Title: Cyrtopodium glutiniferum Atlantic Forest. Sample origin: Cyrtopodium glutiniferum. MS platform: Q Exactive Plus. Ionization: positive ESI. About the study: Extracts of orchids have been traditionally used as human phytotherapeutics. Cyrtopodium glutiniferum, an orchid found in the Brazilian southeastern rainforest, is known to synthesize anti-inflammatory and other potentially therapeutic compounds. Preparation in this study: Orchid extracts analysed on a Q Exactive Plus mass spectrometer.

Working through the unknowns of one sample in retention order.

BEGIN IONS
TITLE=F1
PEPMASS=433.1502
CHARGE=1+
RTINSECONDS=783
181.050 100 C9H9O4+
403.140 55 C21H23O8+ (loss of CH2O)
167.071 21 C9H11O3+
404.143 20
221.081 20 C12H13O4+
107.050 14 C7H7O+
182.054 11
193.087 10 C11H13O3+
161.060 9 C10H9O2+
433.150 8 C22H25O9+ (precursor)
415.138 8
249.076 6 C13H13O5+ (loss of C9H12O4)
79.055 6 C6H7+
125.060 5 C7H9O2+
85.029 5 C4H5O2+
233.081 5 C13H13O4+
133.065 4 C9H9O+
121.102 4
123.044 4
142.026 4
105.070 4
95.086 3
END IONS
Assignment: Likely formula C22H24O9 ([M+H]+, ion C22H25O9+).
Chance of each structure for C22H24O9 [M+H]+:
0.18 C=C(C(=O)c1cc(OC)c(O)c(OC)c1)C(CO)C(=O)c1cc(OC)c(O)c(OC)c1
0.09 COc1cc(C2OC(=O)C3C(c4cc(OC)c(O)c(OC)c4)OCC23)cc(OC)c1O (in silico)
0.73 not listed

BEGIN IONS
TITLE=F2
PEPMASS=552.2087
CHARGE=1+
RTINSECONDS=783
107.050 100 C7H7O+
167.071 15 C9H11O3+
137.060 14 C8H9O2+
108.053 6
153.055 3
447.193 3
163.076 3
138.063 2
181.087 2
131.049 2
188.070 2
END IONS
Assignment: Ion formula probably C26H34NO12+.

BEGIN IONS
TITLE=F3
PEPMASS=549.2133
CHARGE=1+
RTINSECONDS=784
153.055 100 C8H9O3+
339.124 97 C20H19O5+
307.097 58 C19H15O4+
340.130 54
167.071 35 C9H11O3+
119.050 31 C8H7O+
216.079 22 C13H12O3+•
91.055 22 C7H7+
111.045 22 C6H7O2+
125.060 20 C7H9O2+
174.068 19 C11H10O2+•
308.102 18
209.081 18 C11H13O4+
264.079 17 C17H12O3+•
251.107 16 C17H15O2+
229.087 15 C14H13O3+
149.060 15 C9H9O2+
151.076 14 C9H11O2+
175.076 14 C11H11O2+
341.137 13
187.076 12 C12H11O2+
161.060 12 C10H9O2+
END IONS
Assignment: Ion formula probably C31H33O9+.

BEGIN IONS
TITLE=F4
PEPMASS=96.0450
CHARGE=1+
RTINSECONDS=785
96.045 100 C5H6NO+ (precursor)
69.034 4 C4H5O+ (loss of HCN)
68.050 3 C4H6N+ (loss of CO)
69.046 2
79.055 1
53.003 1 C3HO+ (loss of C2H5N)
69.071 1
55.055 1
END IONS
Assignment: Ion formula probably C5H6NO+.

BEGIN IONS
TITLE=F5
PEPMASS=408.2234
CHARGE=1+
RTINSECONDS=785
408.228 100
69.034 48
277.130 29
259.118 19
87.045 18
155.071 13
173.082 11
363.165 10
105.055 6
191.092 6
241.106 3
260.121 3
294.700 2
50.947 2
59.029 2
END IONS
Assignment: Low-mass fragments fit 173.082 C8H13O4+, 155.071 C8H11O3+, 105.055 C4H9O3+, 87.045 C4H7O2+.

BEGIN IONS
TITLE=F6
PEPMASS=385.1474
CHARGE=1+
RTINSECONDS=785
385.148 100 C16H26NaO9+ (precursor)
213.074 17 C8H14NaO5+ (loss of C8H12O4)
281.101 11 C12H18NaO6+ (loss of C4H8O3)
299.111 11 C12H20NaO7+ (loss of C4H6O2)
195.063 9 C8H12NaO4+ (loss of C8H14O5)
282.104 2
300.114 2
214.077 2
196.066 1
127.037 1 C4H8NaO3+
END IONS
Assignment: Likely CC(O)CC(=O)OC(C)CC(=O)OC(C)CC(=O)OC(C)CC(=O)O (C16H26O9, [M+Na]+). Likely class: Carboxylic acids and derivatives.
Chance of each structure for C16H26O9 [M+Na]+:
0.78 CC(O)CC(=O)OC(C)CC(=O)OC(C)CC(=O)OC(C)CC(=O)O
0.22 not listed

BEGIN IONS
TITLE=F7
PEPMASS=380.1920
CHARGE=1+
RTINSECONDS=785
69.034 100 C4H5O+
87.045 36 C4H7O2+
155.070 16 C8H11O3+
277.129 15 C12H21O7+ (loss of C4H9NO2)
259.118 14 C12H19O6+ (loss of C4H11NO3)
173.081 12 C8H13O4+
191.092 9 C8H15O5+ (loss of C8H15NO4)
105.055 8 C4H9O3+
363.166 6 C16H27O9+ (loss of NH3)
70.038 6
278.134 3
345.156 3
260.123 3
END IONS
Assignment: Likely CC(O)CC(=O)OC(C)CC(=O)OC(C)CC(=O)OC(C)CC(=O)O (C16H26O9, [M+NH4]+). Likely class: Carboxylic acids and derivatives.
Chance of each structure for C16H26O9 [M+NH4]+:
0.78 CC(O)CC(=O)OC(C)CC(=O)OC(C)CC(=O)OC(C)CC(=O)O
0.22 not listed

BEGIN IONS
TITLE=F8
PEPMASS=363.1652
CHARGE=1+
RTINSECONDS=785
69.034 100 C4H5O+
87.045 40 C4H7O2+
155.071 21 C8H11O3+
107.050 20 C7H7O+
173.081 13 C8H13O4+ (loss of C8H14O5)
191.092 12 C8H15O5+ (loss of C8H12O4)
259.118 8 C12H19O6+ (loss of C4H8O3)
105.055 7 C4H9O3+
185.107 7
70.038 5
277.128 4
257.129 3
276.139 3
290.156 3
228.102 3
184.113 2
213.140 2
156.075 2
168.082 2
END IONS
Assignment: Likely CC(O)CC(=O)OC(C)CC(=O)OC(C)CC(=O)OC(C)CC(=O)O (C16H26O9, [M+H]+). Likely class: Carboxylic acids and derivatives.
Chance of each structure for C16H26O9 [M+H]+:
0.70 CC(O)CC(=O)OC(C)CC(=O)OC(C)CC(=O)OC(C)CC(=O)O
0.30 not listed

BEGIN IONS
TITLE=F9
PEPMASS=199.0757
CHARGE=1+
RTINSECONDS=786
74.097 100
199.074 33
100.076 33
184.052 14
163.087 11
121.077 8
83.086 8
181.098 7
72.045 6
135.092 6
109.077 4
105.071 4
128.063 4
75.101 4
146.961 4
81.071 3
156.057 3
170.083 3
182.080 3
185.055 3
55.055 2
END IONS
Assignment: Ion formula probably C13H11O2+. Another ion of the same compound would help confirm this. Some main peaks are unassigned, so the spectrum may be mixed.

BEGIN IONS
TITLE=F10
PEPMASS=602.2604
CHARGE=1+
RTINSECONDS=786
107.050 100 C7H7O+
153.055 52 C8H9O3+
247.058 39
108.053 39
248.062 32 C5H14NO10+
357.134 28 C20H21O6+
325.107 23
339.124 8 C20H19O5+
111.045 8 C6H7O2+
387.144 7
271.079 7
137.060 7 C8H9O2+
272.082 6
97.029 6 C5H5O2+
307.098 5 C19H15O4+
340.130 5
125.060 5 C7H9O2+
84.081 5
70.066 5
581.474 5
249.064 5
209.081 4
END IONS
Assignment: Ion formula C31H40NO11+; adduct and structure open. This scan alone may not settle the call.

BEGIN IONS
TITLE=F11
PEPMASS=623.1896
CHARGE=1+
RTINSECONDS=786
189.053 100 C6H14KO4+
107.050 44 C7H7O+
426.129 23
190.057 5
413.159 5
411.106 4
137.061 3
167.070 3
216.077 3
97.029 3
555.969 2
107.959 2
65.963 2
END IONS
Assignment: Ion formula probably C31H36KO11+. Another ion of the same compound would help confirm this.

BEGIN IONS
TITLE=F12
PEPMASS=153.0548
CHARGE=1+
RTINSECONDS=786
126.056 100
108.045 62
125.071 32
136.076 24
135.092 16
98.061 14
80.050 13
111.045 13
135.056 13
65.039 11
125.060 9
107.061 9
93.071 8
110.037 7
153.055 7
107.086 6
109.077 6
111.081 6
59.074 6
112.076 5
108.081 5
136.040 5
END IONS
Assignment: Likely formula C8H8O3 ([M+H]+, ion C8H9O3+). Some main peaks are unassigned, so the spectrum may be mixed.

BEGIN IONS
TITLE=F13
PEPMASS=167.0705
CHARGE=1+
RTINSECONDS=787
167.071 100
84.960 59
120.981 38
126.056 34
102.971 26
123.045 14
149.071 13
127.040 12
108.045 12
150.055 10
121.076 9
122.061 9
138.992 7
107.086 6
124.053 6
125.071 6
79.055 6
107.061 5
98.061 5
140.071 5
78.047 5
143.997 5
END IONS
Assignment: Ion formula probably C9H11O3+. Some main peaks are unassigned, so the spectrum may be mixed.

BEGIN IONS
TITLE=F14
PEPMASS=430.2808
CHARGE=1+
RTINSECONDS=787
85.029 100 C4H5O2+
127.040 89 C6H7O3+
102.056 68 C4H8NO2+
109.029 48 C6H5O2+
412.271 45 C22H38NO6+ (loss of H2O)
105.019 43 C3H5O4+
376.248 42
145.050 41 C6H9O4+
87.008 39 C3H3O3+
81.034 37 C5H5O+
394.259 37
69.034 36 C4H5O+
159.029 33 C6H7O5+
125.096 31 C8H13O+
56.050 30 C3H6N+
120.066 26 C4H10NO3+
81.071 25 C6H9+
275.200 24
137.060 16 C8H9O2+
97.029 15 C5H5O2+
165.092 15 C10H13O2+
99.045 15 C5H7O2+
END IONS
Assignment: Likely formula C22H39NO7 ([M+H]+, ion C22H40NO7+).

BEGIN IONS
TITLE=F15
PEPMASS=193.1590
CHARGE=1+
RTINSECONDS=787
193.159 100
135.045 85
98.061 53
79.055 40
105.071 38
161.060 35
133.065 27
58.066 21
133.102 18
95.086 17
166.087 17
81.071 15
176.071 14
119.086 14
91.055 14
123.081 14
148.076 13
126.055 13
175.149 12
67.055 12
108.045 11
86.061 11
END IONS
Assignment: Ion formula C13H21O+; adduct and structure open.
